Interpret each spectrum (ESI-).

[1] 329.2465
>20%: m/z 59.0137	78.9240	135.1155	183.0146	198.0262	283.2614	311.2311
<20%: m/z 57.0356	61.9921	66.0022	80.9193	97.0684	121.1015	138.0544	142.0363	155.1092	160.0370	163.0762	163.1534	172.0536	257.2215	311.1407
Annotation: The ion is C22H33O2-. This scan alone may not settle the call. RT 0.8 min. Energy setting: 30.

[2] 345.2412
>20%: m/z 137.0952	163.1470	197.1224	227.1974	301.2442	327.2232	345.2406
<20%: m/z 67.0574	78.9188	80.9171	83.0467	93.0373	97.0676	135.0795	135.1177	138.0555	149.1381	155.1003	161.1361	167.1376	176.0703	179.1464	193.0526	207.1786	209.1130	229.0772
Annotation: Ion formula probably C22H33O3-. This scan alone may not settle the call. Much of the strong signal is not assigned to this ion. RT 0.9 min. Energy setting: 30.

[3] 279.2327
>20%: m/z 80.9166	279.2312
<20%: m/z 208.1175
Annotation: The ion is C18H31O2-. This scan alone may not settle the call. RT 0.8 min. Energy setting: 30.

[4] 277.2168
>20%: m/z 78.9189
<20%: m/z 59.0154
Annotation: The ion is C16H30NaO2-. This ion alone may not settle the call. Much of the strong signal is not assigned to this ion. RT 0.8 min. Energy setting: 30.

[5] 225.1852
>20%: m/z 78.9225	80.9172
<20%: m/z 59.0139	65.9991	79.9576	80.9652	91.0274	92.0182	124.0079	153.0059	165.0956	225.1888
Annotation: Ion formula probably C14H25O2-. This scan alone may not settle the call. Much of the strong signal is not assigned to this ion. RT 0.9 min. Energy setting: 30.

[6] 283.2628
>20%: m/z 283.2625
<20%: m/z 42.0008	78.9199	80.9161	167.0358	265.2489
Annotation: Ion formula probably C18H35O2-. RT 0.8 min. Energy setting: 30.

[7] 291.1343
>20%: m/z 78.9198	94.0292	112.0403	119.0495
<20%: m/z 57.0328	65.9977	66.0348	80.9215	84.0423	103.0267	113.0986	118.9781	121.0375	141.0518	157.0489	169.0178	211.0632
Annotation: Fragments with one fitting formula: 113.0986 C7H13O-, 57.0328 C3H5O-. RT 0.9 min. Energy setting: 30.

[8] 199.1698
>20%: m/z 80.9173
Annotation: Ion formula probably C12H23O2-. This scan alone may not settle the call. Much of the strong signal is not assigned to this ion. RT 0.9 min. Energy setting: 30.

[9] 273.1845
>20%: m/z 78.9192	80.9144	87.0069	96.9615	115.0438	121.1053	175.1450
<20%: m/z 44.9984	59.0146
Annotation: Ion formula probably C18H25O2-. This ion alone may not settle the call. Much of the strong signal is not assigned to this ion. RT 0.9 min. Energy setting: 30.

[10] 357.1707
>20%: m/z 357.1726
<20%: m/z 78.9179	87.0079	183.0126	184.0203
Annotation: Ion formula probably C19H22FN4O2-. This scan alone may not settle the call. Estimated probability 0.84. RT 0.8 min. Energy setting: 30.

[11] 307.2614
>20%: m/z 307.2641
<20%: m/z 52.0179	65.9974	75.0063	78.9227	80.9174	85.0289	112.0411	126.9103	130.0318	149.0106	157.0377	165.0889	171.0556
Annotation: Fragments with one fitting formula: 52.0179 C3H2N-. RT 0.8 min. Energy setting: 30.

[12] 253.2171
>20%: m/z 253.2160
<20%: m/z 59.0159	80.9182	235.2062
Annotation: Likely formula C16H30O2 ([M-H]-, ion C16H29O2-). RT 0.8 min. Energy setting: 30.

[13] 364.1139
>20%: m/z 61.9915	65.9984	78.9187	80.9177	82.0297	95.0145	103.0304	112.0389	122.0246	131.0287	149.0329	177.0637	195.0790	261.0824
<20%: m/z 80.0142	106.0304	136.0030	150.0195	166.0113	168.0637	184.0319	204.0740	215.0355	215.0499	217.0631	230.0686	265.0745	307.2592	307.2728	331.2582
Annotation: Ranked ion formulas (unconfirmed): C16H18N3O7-, score 0.28. RT 0.8 min. Energy setting: 30.

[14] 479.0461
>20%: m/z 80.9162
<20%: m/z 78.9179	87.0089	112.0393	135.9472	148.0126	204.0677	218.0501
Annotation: Reads as inorganic or metal-containing ion. This scan alone may not settle the call. Estimated probability 0.78. RT 0.8 min. Energy setting: 30.

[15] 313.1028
>20%: m/z 41.9988 [CNO-]	87.0086 [C3H3O3-]	167.0360 [C8H7O4-]	253.2126
<20%: m/z 57.9960	65.0010	78.9174	80.9168	88.0153	91.0234	95.0123	96.9590	109.9958	111.0439 [C6H7O2-]	112.0050 [C4H2NO3-]	113.9962	115.0384	125.0163	125.0205	137.9970	138.9750	139.0310	139.0406 [C7H7O3-]	139.9987	168.9856	169.0552	183.0292 [C8H7O5-]	192.0226	207.1140	210.0466	213.0215	213.0286	213.0776	225.0609	258.0605 [C10H12NO7-]
Annotation: Ion formula probably C13H17N2O7-. Estimated probability 0.69. RT 0.8 min. Energy setting: 30.

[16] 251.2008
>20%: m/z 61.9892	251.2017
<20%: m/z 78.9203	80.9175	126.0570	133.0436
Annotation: Ion formula probably C16H27O2-. This scan alone may not settle the call. Much of the strong signal is not assigned to this ion. RT 0.8 min. Energy setting: 30.

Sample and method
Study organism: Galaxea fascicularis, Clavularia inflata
Mass spectrometer: ABI Sciex 6600 TripleTOF
Study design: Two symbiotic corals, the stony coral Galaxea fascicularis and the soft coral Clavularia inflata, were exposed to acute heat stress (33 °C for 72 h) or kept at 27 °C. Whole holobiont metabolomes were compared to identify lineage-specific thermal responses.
Material: whole coral holobiont
Time: 72 h
Method: HILIC, negative mode
Treatment: control (27 °C)
Study: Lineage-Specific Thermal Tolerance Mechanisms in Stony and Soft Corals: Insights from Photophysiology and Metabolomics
